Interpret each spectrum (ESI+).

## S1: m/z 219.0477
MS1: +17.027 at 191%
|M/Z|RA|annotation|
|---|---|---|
|77.0388|42|C6H5+ phenyl|
|82.9451|411||
|90.9766|85||
|95.0494|447|C6H7O+|
|105.0449|233||
|141.0007|793|C6H5O2S+ (*S(=O)(=O)c1ccccc1)|
|172.9416|25||
|194.9228|29||
|219.0477|999|precursor|
Call: [M+H]+ of C12H10O2S, probably Diphenylsulfone, O=S(=O)(c1ccccc1)c1ccccc1. Likely class: Benzene and substituted derivatives. A better scan would help confirm this. Confidence 0.85. Retention time: 6 s. Collision energy 30.
Ranked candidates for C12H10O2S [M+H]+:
Diphenylsulfone, O=S(=O)(c1ccccc1)c1ccccc1 (0.85)
something else (0.15)

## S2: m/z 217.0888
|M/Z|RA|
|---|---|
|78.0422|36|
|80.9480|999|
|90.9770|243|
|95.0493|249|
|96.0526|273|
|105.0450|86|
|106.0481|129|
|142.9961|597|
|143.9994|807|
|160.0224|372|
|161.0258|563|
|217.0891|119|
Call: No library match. Formula: undetermined. Neutral losses: C4H8 to 161.0258. Fragments with one fitting formula: 95.0493 C6H7O+. Retention time: 5 s. Collision energy 30.

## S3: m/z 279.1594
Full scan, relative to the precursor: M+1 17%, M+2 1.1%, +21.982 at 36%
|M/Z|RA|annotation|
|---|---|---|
|80.9480|94||
|149.0236|999|C8H5O3+|
Call: [M+H]+ of C16H22O4; a weak lead is Dibutyl phthalate, CCCCOC(=O)c1ccccc1C(=O)OCCCC or something close to it. Likely class: Benzene and substituted derivatives. Confidence 0.52. Retention time: 11 s. Collision energy 30.
Ranked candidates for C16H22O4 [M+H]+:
Dibutyl phthalate, CCCCOC(=O)c1ccccc1C(=O)OCCCC (0.47)
Diisobutyl phthalate, CC(C)COC(=O)c1ccccc1C(=O)OCC(C)C (0.06)
Octyl hydrogen phthalate, CCCCCCCCOC(=O)c1ccccc1C(=O)O (0.04)
Butyl isobutyl phthalate, CCCCOC(=O)c1ccccc1C(=O)OCC(C)C (0.03)
something else (0.40)

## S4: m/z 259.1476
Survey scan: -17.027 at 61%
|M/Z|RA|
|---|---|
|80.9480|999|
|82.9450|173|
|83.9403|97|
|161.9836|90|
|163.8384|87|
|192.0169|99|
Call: Ion formula probably C12H23N2O2S+. This ion alone may not settle the call. Retention time: 11 s. Collision energy 30.

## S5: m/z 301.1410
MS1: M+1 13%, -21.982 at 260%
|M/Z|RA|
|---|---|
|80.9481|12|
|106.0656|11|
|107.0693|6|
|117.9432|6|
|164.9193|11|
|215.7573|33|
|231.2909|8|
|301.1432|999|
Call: Ion formula probably C16H22NaO4+. This ion alone may not settle the call. Retention time: 4 s. Collision energy 30.

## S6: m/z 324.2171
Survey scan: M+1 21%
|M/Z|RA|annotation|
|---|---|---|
|73.3580|32||
|112.3460|31||
|149.0236|999|C8H5O3+|
|205.0865|128||
|218.1870|116||
|284.6523|32||
Call: Ion formula C18H30NO4+; adduct and structure open. Likely class: Benzene and substituted derivatives. Confidence 0.92. Retention time: 4 s. Collision energy 30.

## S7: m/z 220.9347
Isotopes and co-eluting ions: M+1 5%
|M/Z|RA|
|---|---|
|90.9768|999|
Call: Likely inorganic or metal-containing ion. Confidence 0.65. Retention time: 11 s. Collision energy 30.

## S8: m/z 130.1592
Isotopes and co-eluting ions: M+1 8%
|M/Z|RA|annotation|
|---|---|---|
|74.0966|97|C4H12N+ (loss of C4H8)|
|88.1123|532|C5H14N+ (loss of C3H6)|
|130.1592|999|precursor|
Call: Ion formula C8H20N+; adduct and structure open. Likely class: Organonitrogen compounds. Confidence 1.00. Retention time: 6 s. Collision energy 30.

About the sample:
Organism or sample type: Arabidopsis thaliana
MS platform: Thermo Q Exactive HF hybrid Orbitrap
Method: lipidomics, CSH C18, positive mode
Material: plant tissue
Study: Arabidopsis Nit1 knockout metabolomics
